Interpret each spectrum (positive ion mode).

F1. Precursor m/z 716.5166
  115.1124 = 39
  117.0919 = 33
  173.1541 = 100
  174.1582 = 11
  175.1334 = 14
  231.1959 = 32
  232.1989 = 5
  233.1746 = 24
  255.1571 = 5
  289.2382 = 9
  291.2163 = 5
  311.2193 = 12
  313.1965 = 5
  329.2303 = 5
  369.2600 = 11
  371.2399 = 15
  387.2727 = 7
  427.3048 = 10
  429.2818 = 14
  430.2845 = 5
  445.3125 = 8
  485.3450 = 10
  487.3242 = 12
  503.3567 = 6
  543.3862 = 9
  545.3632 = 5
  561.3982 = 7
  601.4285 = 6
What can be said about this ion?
By mass alone: 173.1541 C10H21O2+, 117.0919 C6H13O2+, 115.1124 C7H15O+. Elutes at 9.1 min.

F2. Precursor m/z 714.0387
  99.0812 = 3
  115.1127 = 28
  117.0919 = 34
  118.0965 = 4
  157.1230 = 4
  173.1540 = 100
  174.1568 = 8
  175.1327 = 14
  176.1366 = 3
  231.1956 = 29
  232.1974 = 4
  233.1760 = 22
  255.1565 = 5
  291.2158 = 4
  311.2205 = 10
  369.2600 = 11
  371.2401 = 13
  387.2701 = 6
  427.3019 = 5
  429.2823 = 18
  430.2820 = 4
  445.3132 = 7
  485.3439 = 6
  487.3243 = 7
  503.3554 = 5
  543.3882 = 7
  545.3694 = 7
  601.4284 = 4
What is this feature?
By mass alone: 117.0919 C6H13O2+, 115.1127 C7H15O+. Elutes at 9.1 min.

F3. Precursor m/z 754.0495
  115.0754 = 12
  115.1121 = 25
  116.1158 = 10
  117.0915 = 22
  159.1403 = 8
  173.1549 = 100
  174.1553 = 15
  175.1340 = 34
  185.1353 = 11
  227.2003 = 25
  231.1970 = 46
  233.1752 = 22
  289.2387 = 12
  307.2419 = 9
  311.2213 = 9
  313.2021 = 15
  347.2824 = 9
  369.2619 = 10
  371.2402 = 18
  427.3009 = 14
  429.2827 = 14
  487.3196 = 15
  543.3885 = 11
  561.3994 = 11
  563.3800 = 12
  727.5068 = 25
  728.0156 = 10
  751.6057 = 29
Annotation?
By mass alone: 117.0915 C6H13O2+, 115.1121 C7H15O+. Elutes at 9.2 min.

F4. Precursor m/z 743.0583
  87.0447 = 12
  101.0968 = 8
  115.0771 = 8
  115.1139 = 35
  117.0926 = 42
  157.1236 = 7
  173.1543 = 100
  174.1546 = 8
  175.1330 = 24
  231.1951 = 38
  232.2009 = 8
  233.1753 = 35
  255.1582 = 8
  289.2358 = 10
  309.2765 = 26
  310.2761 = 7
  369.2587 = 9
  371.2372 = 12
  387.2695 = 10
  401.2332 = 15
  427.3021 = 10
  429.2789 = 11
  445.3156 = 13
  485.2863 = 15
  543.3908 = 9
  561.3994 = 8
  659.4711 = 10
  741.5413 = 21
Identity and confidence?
By mass alone: 173.1543 C10H21O2+, 101.0968 C6H13O+, 87.0447 C4H7O2+. Elutes at 9.3 min.

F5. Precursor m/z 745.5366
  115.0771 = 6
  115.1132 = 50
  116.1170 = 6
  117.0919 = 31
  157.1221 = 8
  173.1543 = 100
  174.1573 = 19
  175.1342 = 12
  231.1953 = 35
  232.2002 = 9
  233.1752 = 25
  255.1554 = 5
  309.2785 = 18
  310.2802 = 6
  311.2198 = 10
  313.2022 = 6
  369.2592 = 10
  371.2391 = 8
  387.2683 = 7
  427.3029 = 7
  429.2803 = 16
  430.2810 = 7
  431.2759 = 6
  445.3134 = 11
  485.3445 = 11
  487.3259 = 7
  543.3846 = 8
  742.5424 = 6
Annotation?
By mass alone: 173.1543 C10H21O2+, 117.0919 C6H13O2+. Elutes at 9.3 min.

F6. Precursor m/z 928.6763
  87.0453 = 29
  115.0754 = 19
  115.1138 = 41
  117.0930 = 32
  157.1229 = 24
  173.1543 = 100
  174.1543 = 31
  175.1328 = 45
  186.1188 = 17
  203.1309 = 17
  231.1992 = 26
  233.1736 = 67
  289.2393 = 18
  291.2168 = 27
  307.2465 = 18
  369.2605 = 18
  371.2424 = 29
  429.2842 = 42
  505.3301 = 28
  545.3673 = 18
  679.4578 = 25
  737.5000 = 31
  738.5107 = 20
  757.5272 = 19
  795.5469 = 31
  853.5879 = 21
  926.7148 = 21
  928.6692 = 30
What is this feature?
By mass alone: 173.1543 C10H21O2+, 157.1229 C9H17O2+. Elutes at 9.3 min.

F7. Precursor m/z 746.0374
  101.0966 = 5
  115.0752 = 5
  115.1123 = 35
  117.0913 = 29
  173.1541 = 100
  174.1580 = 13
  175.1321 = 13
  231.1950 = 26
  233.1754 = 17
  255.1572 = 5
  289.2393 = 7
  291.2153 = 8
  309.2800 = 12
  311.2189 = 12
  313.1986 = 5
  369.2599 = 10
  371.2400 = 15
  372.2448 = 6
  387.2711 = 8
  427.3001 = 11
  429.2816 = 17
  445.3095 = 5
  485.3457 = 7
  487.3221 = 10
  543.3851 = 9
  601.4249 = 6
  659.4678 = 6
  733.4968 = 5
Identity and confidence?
By mass alone: 173.1541 C10H21O2+, 117.0913 C6H13O2+, 115.1123 C7H15O+. Elutes at 9.3 min.

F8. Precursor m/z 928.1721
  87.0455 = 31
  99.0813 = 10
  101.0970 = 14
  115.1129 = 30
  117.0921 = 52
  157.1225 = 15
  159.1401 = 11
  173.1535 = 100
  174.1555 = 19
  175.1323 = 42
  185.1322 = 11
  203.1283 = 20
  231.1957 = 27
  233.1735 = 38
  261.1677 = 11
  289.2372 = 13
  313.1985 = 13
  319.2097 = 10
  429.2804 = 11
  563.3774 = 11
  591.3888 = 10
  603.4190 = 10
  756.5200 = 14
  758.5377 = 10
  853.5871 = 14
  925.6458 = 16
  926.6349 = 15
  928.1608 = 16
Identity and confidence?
By mass alone: 101.0970 C6H13O+, 99.0813 C6H11O+. Elutes at 9.3 min.

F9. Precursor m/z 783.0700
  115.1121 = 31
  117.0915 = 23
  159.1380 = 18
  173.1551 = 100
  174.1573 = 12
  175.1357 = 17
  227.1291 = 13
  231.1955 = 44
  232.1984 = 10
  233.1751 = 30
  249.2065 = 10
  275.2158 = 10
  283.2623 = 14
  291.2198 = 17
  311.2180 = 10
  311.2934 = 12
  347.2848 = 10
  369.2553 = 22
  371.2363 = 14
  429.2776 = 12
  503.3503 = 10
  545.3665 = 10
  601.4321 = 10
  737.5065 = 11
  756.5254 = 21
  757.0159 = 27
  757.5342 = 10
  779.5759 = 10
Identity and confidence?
By mass alone: 117.0915 C6H13O2+, 115.1121 C7H15O+. Elutes at 9.4 min.

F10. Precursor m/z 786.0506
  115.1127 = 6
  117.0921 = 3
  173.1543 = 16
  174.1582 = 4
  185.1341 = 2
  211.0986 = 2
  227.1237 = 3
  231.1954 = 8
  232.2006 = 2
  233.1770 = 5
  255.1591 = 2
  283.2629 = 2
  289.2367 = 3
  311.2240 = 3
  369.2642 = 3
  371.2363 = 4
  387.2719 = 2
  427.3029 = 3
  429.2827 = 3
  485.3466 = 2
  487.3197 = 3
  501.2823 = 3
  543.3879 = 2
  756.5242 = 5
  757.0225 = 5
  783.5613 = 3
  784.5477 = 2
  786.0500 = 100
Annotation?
By mass alone: 173.1543 C10H21O2+, 115.1127 C7H15O+. Elutes at 9.4 min.

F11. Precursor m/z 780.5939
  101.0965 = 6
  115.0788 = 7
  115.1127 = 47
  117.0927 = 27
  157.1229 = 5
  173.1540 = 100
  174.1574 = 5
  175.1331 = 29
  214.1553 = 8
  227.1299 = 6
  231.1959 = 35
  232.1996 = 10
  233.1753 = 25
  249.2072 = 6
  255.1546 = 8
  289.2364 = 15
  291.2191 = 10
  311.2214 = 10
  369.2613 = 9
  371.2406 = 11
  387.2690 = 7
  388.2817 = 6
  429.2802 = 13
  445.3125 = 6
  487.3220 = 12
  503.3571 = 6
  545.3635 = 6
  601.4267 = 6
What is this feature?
By mass alone: 157.1229 C9H17O2+, 115.1127 C7H15O+, 101.0965 C6H13O+. Elutes at 9.4 min.

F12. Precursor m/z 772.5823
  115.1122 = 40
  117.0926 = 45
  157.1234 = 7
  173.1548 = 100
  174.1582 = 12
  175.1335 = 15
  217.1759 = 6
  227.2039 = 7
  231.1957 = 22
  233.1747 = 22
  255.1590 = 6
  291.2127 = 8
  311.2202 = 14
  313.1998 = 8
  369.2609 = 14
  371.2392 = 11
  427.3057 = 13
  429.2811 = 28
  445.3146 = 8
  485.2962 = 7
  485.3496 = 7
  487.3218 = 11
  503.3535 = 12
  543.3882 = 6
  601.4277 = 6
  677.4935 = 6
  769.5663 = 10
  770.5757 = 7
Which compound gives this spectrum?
By mass alone: 173.1548 C10H21O2+, 157.1234 C9H17O2+, 115.1122 C7H15O+. Elutes at 9.4 min.

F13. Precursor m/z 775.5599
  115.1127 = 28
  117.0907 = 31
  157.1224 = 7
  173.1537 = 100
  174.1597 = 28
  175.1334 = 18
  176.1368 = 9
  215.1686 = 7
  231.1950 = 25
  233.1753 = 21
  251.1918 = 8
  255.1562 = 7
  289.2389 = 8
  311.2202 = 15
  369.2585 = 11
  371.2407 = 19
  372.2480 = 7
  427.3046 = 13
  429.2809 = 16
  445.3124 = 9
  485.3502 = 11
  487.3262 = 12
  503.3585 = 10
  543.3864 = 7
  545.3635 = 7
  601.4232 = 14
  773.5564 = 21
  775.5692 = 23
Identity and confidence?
By mass alone: 115.1127 C7H15O+. Elutes at 9.4 min.

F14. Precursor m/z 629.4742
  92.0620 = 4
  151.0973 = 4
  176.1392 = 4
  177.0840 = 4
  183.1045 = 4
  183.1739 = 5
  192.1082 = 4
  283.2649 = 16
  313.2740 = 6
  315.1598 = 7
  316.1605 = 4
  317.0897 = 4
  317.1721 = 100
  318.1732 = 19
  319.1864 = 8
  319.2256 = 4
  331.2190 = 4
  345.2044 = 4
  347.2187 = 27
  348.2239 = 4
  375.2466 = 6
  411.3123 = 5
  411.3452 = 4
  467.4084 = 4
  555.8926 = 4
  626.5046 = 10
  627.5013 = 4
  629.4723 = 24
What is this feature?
Best ion formula, uncertain: C37H66NaO6+. This ion alone may not settle the call. Elutes at 9.4 min.
Peak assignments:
629.4723 precursor
411.3123 C24H43O5+
347.2187 C19H32NaO4+
319.1864 C17H28NaO4+
317.1721 C17H26NaO4+
313.2740 C19H37O3+
283.2649 C18H35O2+
183.1739 C12H23O+

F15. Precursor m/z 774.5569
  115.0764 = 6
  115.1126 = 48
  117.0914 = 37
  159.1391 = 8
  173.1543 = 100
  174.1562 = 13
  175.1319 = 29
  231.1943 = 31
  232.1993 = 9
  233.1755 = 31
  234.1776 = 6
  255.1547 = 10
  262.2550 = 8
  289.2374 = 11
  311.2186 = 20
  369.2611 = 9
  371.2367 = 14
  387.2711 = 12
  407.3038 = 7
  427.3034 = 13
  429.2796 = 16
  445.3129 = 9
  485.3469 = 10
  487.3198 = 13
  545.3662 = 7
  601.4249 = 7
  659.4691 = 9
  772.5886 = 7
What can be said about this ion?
By mass alone: 173.1543 C10H21O2+, 159.1391 C9H19O2+, 117.0914 C6H13O2+, 115.1126 C7H15O+, 115.0764 C6H11O2+. Elutes at 9.5 min.

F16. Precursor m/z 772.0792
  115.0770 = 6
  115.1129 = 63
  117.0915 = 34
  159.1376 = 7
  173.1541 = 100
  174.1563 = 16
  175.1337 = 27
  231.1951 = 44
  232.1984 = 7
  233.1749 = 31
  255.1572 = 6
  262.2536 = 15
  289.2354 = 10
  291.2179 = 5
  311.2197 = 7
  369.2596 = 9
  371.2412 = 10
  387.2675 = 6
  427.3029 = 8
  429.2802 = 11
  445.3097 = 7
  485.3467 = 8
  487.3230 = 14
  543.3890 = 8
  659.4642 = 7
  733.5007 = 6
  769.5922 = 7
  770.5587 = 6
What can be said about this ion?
By mass alone: 173.1541 C10H21O2+, 117.0915 C6H13O2+. Elutes at 9.5 min.

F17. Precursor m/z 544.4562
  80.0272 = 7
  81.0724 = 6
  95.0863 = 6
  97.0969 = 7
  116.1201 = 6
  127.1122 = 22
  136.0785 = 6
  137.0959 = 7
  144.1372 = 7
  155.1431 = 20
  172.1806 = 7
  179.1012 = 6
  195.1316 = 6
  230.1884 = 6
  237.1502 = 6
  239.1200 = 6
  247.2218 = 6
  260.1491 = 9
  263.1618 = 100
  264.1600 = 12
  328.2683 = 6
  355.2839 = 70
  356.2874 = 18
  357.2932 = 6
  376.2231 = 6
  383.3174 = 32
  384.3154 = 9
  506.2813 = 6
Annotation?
Best ion formula, uncertain: C31H62NO6+. This scan alone may not settle the call. Elutes at 9.5 min.
Peak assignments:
383.3174 C23H43O4+
355.2839 C21H39O4+
264.1600 C15H22NO3+
260.1491 C12H22NO5+
237.1502 C14H21O3+
155.1431 C10H19O+
137.0959 C9H13O+
127.1122 C8H15O+
95.0863 C7H11+

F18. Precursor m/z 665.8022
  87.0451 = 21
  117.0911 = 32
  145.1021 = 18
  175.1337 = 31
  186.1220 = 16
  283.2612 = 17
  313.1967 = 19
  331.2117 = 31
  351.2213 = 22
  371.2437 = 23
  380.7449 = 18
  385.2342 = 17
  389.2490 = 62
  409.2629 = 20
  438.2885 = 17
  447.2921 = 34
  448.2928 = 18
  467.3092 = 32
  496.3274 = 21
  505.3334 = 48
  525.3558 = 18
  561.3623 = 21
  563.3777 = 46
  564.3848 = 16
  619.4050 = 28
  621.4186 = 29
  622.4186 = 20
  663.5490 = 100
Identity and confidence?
By mass alone: 145.1021 C11H13+, 87.0451 C4H7O2+. Elutes at 9.5 min.

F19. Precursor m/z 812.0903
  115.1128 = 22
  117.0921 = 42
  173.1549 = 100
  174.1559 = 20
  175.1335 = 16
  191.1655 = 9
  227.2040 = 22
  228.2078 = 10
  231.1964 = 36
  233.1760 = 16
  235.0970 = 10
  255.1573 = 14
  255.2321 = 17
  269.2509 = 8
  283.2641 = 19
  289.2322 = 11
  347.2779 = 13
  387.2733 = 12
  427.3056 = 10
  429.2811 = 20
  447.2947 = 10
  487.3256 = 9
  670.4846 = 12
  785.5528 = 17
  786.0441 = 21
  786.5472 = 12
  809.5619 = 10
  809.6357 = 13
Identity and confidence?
By mass alone: 117.0921 C6H13O2+, 115.1128 C7H15O+. Elutes at 9.5 min.

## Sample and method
Organism: Homo sapiens
Acquired on: maXis
Treatment: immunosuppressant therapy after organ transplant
Side: Left
Extract: methanol 100%
Material: hand skin swab
Time: clinic visit
Clinical group: transplant recipients, chronic illness
Method: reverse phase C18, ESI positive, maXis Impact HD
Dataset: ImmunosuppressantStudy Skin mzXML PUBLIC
